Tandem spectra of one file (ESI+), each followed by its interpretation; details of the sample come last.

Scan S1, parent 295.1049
97.0285 5 C5H5O2+ loss of C6H14O7
149.1174 4
154.0866 3
157.0219 3
159.0247 4
179.8854 5
189.0043 3
202.0391 4
209.0287 12 C6H9O8+ loss of C5H10O
210.0368 100
211.0417 11
212.0470 5
212.8742 4
221.1091 20
226.0089 3
227.0636 6
241.0181 3
253.0787 32
254.0831 6
256.0182 3
257.8799 3
279.0949 11
279.8338 3
280.1000 5
-> Composition C11H19O9+; not identified further. A better scan would help confirm this. It comes off at 137 s.

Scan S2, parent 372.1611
120.0507 2
121.0677 2
148.0507 48 C7H6N3O+
148.0872 10 C8H10N3+
176.0815 100 C9H10N3O+ loss of C10H13ClN2
177.0877 8
182.1545 2
229.9200 2
237.0311 2
237.1217 3
243.9389 3
247.9326 3
269.9470 1
270.9696 2
274.2216 2
285.9550 1
289.9544 2
296.9378 2
308.9418 2
311.9478 2
329.9623 2
333.9568 1
353.9619 2
372.1578 16 precursor
-> Tentatively Trazodone, O=c1n(CCCN2CCN(c3cccc(Cl)c3)CC2)nc2ccccn12 (C19H22ClN5O, [M+H]+). A better scan would help confirm this. It comes off at 137 s.
Structure candidates for C19H22ClN5O [M+H]+, most likely first: Trazodone, O=c1n(CCCN2CCN(c3cccc(Cl)c3)CC2)nc2ccccn12 (0.52); O=c1n(CCCN2CCN(c3ccc(Cl)cc3)CC2)nc2ccccn12 (0.07); O=c1n(CCCN2CCN(c3ccccc3Cl)CC2)nc2ccccn12 (0.03); none of these (0.38)

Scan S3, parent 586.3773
109.0999 9
134.0982 33
136.1129 40 C9H14N+
137.1162 6
145.0496 8 C6H9O4+
147.1191 7
157.0955 5
159.1178 10 C12H15+
253.1959 17 C19H25+
255.2120 6 C19H27+
263.1361 5
271.2117 5
279.0057 5
325.1559 5
359.2666 5
388.2959 8
406.3102 11 C28H40NO+ loss of C6H12O6
455.9868 5
471.1221 5
558.0154 31
559.0157 5
568.2762 7
568.3620 82 C34H50NO6+ loss of H2O
569.2532 5
569.3253 6
569.3701 33 C34H51NO6+•
570.3691 6
586.3738 100 precursor
-> Ion C34H52NO7+, likely [M+H]+ of C34H51NO7; structure open. It comes off at 140 s.

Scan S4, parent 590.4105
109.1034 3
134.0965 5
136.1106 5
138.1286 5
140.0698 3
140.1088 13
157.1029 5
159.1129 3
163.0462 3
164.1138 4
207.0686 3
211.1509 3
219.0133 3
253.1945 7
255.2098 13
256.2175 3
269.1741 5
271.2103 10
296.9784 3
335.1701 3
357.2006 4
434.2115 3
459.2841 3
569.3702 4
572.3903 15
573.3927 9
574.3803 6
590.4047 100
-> Best ion formula, uncertain: C34H56NO7+. A better scan would help confirm this. It comes off at 142 s.

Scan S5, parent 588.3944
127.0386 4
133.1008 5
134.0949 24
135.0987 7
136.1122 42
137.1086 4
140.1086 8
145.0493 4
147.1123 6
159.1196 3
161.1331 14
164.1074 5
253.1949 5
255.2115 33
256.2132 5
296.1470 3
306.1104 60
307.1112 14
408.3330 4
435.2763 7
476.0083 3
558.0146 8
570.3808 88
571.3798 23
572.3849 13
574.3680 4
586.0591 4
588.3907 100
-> Mass differences fit H2O to 570.3808. Small ions: 164.1074 C10H14NO+, 161.1331 C12H17+, 136.1122 C9H14N+, 133.1008 C10H13+. It comes off at 145 s.

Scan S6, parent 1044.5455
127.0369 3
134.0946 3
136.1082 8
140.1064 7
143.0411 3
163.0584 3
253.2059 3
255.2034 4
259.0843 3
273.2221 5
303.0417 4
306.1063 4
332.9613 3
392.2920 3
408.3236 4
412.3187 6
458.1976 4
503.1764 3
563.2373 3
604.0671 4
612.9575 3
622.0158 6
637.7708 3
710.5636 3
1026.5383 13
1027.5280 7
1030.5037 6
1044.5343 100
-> Best ion formula, uncertain: C51H82NO21+. Another ion of the same compound would help confirm this. It comes off at 145 s.

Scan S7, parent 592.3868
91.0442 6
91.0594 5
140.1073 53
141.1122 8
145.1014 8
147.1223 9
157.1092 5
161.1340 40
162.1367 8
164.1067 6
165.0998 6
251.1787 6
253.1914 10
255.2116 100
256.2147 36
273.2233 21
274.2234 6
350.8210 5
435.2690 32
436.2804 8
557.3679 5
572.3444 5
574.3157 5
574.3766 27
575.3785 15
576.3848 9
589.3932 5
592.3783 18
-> Small ions: 145.1014 C11H13+, 140.1073 C8H14NO+. It comes off at 148 s.

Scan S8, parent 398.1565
115.9626 2
131.9713 2
133.9696 5
146.0818 3
172.0966 9 C8H14NO3+
173.0963 2
207.0922 2
210.0375 24 C13H8NS+ (piece *C1=Nc2ccccc2Sc2ccccc21)
211.0391 4
212.0390 2
219.0872 2
221.1082 43 C15H13N2+ loss of C6H11NO3S
222.1106 7
247.1239 9 C17H15N2+ loss of C4H9NO3S
247.9337 3
251.0613 1
253.0794 100 C15H13N2S+ loss of C6H11NO3
254.0811 15
255.0813 6
279.0965 33 C17H15N2S+ loss of C4H9NO3
280.0959 5
281.0968 2
285.9583 1
311.9521 3
331.9526 2
337.2074 3
393.9700 1
398.1531 11 precursor
-> Likely O=C(O)COCCN1CCN(C2=Nc3ccccc3Sc3ccccc32)CC1 (C21H23N3O3S, [M+H]+). Likely class: Benzothiazepines. It comes off at 150 s.
Structure candidates for C21H23N3O3S [M+H]+, most likely first: O=C(O)COCCN1CCN(C2=Nc3ccccc3Sc3ccccc32)CC1 (0.72); none of these (0.28)

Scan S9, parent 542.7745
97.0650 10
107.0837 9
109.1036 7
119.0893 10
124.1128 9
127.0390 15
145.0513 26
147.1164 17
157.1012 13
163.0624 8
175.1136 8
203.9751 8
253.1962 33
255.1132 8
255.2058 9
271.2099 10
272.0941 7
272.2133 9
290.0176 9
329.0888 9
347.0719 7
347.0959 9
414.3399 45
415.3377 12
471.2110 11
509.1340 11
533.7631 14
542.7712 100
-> Small ions: 157.1012 C12H13+, 145.0513 C7H5N4+, 124.1128 C8H14N+, 97.0650 C6H9O+. It comes off at 155 s.

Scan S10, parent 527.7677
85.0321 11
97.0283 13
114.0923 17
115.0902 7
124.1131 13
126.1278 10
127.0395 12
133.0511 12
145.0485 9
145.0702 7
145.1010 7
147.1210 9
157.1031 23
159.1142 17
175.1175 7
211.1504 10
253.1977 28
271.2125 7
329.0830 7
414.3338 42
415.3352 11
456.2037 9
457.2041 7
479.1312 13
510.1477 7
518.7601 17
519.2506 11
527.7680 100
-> Small ions: 145.1010 C11H13+, 133.0511 C6H5N4+, 127.0395 C6H7O3+, 126.1278 C8H16N+, 124.1131 C8H14N+, 114.0923 C6H12NO+. It comes off at 156 s.

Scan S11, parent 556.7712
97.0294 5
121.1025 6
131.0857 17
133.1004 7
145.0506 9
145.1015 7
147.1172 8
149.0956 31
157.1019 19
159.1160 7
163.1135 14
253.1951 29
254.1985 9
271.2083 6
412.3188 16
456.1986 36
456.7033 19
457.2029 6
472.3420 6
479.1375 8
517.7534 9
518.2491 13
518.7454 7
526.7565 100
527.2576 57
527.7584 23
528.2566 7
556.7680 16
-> Mass differences fit CH2O to 526.7565. Small ions: 157.1019 C12H13+, 147.1172 C11H15+, 145.1015 C11H13+, 131.0857 C10H11+, 97.0294 C5H5O2+. It comes off at 157 s.

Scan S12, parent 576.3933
109.1019 1 C8H13+
114.0919 1 C6H12NO+
121.1009 1 C9H13+
124.1127 1 C8H14N+
126.1278 1 C8H16N+
133.1013 1 C10H13+
143.0861 1 C11H11+
145.1011 1 C11H13+
147.1171 1 C11H15+
157.1016 3 C12H13+
159.1177 1 C12H15+
171.1175 1 C13H15+
197.1326 1 C15H17+
253.1954 11 C19H25+
254.1990 2
271.2061 3 C19H27O+
272.2105 1
396.3271 1 C27H42NO+ loss of C6H12O6
414.3364 1 C27H44NO2+ loss of C6H10O5
433.2582 1 C25H37O6+ loss of C8H17NO
558.3783 9 C33H52NO6+ loss of H2O
559.3823 4
560.3826 1
576.3890 100 precursor
-> Tentatively 3beta-{O-glucopyranosyloxy}-22alphaN-spirosol-5-ene, CC1CCC2(NC1)OC1CC3C4CC=C5CC(OC6OC(CO)C(O)C(O)C6O)CCC5(C)C4CCC3(C)C1C2C or a related isomer (C33H53NO7, [M+H]+). Likely class: Steroids and steroid derivatives. It comes off at 158 s.
Structure candidates for C33H53NO7 [M+H]+, most likely first: 3beta-{O-glucopyranosyloxy}-22alphaN-spirosol-5-ene, CC1CCC2(NC1)OC1CC3C4CC=C5CC(OC6OC(CO)C(O)C(O)C6O)CCC5(C)C4CCC3(C)C1C2C (0.57); none of these (0.43)

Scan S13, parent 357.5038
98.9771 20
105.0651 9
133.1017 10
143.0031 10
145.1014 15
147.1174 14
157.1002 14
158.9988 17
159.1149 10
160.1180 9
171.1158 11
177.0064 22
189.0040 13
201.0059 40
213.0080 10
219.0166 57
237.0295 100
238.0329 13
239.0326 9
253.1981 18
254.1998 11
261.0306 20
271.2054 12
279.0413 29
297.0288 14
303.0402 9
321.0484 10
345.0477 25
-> Small ions: 147.1174 C11H15+, 145.1014 C11H13+, 133.1017 C10H13+. It comes off at 160 s.

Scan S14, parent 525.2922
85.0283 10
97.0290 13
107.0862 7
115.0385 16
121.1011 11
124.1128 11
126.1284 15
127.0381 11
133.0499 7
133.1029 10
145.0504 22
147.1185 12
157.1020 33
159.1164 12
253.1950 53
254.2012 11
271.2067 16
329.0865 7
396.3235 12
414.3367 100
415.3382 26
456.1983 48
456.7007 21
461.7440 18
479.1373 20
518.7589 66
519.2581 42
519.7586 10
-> Small ions: 157.1020 C12H13+, 126.1284 C8H16N+, 124.1128 C8H14N+, 121.1011 C9H13+, 115.0385 C5H7O3+, 107.0862 C8H11+, 97.0290 C5H5O2+, 85.0283 C4H5O2+. It comes off at 161 s.

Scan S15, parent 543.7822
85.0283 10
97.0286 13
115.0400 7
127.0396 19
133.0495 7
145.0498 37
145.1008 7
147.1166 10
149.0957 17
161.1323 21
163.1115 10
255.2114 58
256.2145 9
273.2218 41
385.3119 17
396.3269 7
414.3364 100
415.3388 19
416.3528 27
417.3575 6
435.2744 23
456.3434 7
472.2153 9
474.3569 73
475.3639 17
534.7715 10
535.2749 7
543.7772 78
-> Small ions: 161.1323 C12H17+, 147.1166 C11H15+, 145.1008 C11H13+, 127.0396 C6H7O3+, 115.0400 C5H7O3+, 97.0286 C5H5O2+, 85.0283 C4H5O2+. It comes off at 163 s.

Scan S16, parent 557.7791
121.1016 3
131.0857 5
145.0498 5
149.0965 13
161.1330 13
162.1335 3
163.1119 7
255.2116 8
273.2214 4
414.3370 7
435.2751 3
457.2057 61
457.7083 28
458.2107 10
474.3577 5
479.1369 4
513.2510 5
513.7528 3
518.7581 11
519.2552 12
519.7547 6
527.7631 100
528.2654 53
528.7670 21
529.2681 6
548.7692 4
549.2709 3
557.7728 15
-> Mass differences fit CH2O to 527.7631. Small ions: 161.1330 C12H17+, 149.0965 C10H13O+, 131.0857 C10H11+. It comes off at 164 s.

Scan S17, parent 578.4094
91.0400 1
97.0290 1
107.0858 1
114.0915 2 C6H12NO+
124.1121 1 C8H14N+
126.1279 2 C8H16N+
127.0395 1
133.1014 1
135.1168 1
145.0500 1
145.1014 1 C11H13+
147.1169 3 C11H15+
159.1171 2 C12H15+
161.1329 7 C12H17+
162.1363 1
173.1328 1 C13H17+
255.2109 22 C19H27+
256.2143 5
273.2215 3 C19H29O+
274.2258 1
398.3419 1
416.3526 1
435.2740 5 C25H39O6+ loss of C8H17NO
436.2771 1
560.3940 17 C33H54NO6+ loss of H2O
561.3962 6
562.3990 1
578.4050 100 precursor
-> [M+H]+ of C33H55NO7; probably CC1CCC2(NC1)OC1CC3C4CCC5CC(OC6OC(CO)C(O)C(O)C6O)CCC5(C)C4CCC3(C)C1C2C or a near isomer. Likely class: Steroids and steroid derivatives. It comes off at 165 s.
Structure candidates for C33H55NO7 [M+H]+, most likely first: CC1CCC2(NC1)OC1CC3C4CCC5CC(OC6OC(CO)C(O)C(O)C6O)CCC5(C)C4CCC3(C)C1C2C (0.71); none of these (0.29)

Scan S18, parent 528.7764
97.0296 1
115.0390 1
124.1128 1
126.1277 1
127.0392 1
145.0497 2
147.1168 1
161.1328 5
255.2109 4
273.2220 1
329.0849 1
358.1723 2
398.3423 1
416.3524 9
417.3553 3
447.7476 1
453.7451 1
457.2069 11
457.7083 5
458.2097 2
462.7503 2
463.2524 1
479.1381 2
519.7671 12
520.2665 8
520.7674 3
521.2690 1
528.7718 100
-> Small ions: 161.1328 C12H17+, 147.1168 C11H15+, 127.0392 C6H7O3+, 126.1277 C8H16N+, 124.1128 C8H14N+, 115.0390 C5H7O3+. It comes off at 165 s.

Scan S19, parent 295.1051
85.0296 39 C4H5O2+
86.0046 1
86.0318 4
87.0463 4
91.0352 2
97.0289 100 C5H5O2+ loss of C6H14O7
97.0620 1
98.0318 5
99.0097 1
99.0436 3
103.0405 2
109.0300 9
113.0226 1
115.0390 51 C5H7O3+ loss of C6H12O6
116.0452 3
122.0350 1
125.0279 2
127.0388 20 C6H7O3+ loss of C5H12O6
133.0485 8
145.0256 1
145.0522 8
163.0351 1
163.0620 2
165.0583 1
193.0511 1
211.0597 2
223.0656 1
229.0705 1
-> Composition C11H19O9+; not identified further. A better scan would help confirm this. It comes off at 166 s.

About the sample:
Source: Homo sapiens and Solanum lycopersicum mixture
Instrument: maXis
Sample: extract: 70/30 methanol/water, SPE Oasis HLB; material: mixture of human serum (NIST SRM 1950), human fecal extracts and tomato seedling extract; serum percent: 50
Project: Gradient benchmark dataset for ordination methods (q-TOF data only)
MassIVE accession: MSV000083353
